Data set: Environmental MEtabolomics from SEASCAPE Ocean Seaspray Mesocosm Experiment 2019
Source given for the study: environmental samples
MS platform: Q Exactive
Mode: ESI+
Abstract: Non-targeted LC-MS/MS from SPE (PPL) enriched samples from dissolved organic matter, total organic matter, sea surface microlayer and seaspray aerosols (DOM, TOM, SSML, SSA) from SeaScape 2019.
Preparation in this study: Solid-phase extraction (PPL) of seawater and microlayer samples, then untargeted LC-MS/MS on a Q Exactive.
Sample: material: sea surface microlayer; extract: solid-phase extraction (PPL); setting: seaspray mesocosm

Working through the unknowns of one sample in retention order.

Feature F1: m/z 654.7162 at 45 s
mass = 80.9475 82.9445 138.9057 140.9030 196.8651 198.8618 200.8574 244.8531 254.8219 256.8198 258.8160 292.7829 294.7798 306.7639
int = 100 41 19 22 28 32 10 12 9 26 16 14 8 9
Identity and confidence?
Likely inorganic or metal-containing ion.

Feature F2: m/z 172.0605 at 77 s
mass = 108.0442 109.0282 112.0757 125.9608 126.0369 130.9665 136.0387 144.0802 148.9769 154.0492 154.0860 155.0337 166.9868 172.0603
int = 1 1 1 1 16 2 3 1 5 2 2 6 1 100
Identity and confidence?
Best ion formula, uncertain: C7H10NO4+. Another ion of the same compound would help confirm this.

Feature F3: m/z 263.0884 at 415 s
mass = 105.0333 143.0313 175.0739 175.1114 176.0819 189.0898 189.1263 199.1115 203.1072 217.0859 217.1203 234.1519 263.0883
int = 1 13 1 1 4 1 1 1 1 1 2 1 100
annotation = [C7H5O+] [C4H8NaO4+] [C11H11O2+ loss of CH5NaO3] - [C11H12O2+•] [C12H13O2+ loss of H3NaO3] - - - - - - [C12H16NaO5+ precursor]
Annotation?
Best ion formula, uncertain: C12H16NaO5+.

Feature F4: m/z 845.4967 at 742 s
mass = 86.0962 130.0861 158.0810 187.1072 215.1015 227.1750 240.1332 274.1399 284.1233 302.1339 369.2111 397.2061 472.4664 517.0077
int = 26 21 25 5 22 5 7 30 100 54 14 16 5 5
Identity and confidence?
Small ions: 158.0810 C7H12NO3+, 130.0861 C6H12NO2+, 86.0962 C5H12N+. Often a marker: 86.0962 (leucine or isoleucine immonium); isomers are possible.

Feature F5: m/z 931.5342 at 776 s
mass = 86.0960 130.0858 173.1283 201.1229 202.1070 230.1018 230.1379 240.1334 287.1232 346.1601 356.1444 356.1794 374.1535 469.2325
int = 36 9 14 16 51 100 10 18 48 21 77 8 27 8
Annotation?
Small ions: 173.1283 C8H17N2O2+, 130.0858 C6H12NO2+, 86.0960 C5H12N+. Often a marker: 86.0960 (leucine or isoleucine immonium); isomers are possible.

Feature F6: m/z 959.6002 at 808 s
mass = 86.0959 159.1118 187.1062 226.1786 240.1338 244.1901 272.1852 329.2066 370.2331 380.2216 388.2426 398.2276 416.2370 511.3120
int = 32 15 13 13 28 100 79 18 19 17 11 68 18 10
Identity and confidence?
Small ions: 86.0959 C5H12N+. Often a marker: 86.0959 (leucine or isoleucine immonium); isomers are possible.

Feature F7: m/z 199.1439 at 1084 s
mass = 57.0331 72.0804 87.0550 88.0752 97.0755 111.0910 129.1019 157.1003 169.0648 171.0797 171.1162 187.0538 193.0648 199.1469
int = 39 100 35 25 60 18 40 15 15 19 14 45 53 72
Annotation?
Small ions: 129.1019 C6H13N2O+, 111.0910 C6H11N2+, 97.0755 C5H9N2+, 88.0752 C4H10NO+, 87.0550 C3H7N2O+, 72.0804 C4H10N+, 57.0331 C3H5O+.

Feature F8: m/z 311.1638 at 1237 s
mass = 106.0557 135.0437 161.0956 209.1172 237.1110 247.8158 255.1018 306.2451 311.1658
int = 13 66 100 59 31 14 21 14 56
annotation = - [C8H7O2+ methylenedioxybenzyl or methoxybenzoyl] [C11H13O+] [C12H17O3+] - - [C16H15O3+ loss of C4H8] - [C20H23O3+ precursor]
Identity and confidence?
Likely Avobenzone, COc1ccc(C(=O)CC(=O)c2ccc(C(C)(C)C)cc2)cc1 (C20H22O3, [M+H]+). Class: Linear 1,3-diarylpropanoids.
Candidates for C20H22O3 [M+H]+, with the chance of each: Avobenzone, COc1ccc(C(=O)CC(=O)c2ccc(C(C)(C)C)cc2)cc1 (88%) | none of these (12%)

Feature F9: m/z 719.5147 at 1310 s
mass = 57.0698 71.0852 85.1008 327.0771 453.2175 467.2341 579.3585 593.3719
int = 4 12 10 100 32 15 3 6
annotation = - [C5H11+] [C6H13+] [C18H16O4P+] [C27H34O4P+] [C28H36O4P+] - -
What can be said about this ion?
C46H72O4P+; most likely C46H71O4P as [M+H]+. No structure assigned.

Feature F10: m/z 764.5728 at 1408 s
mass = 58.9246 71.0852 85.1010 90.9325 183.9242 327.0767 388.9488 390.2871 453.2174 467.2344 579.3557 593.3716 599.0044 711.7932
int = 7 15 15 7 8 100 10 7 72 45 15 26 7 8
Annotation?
Small ions: 85.1010 C6H13+, 71.0852 C5H11+.
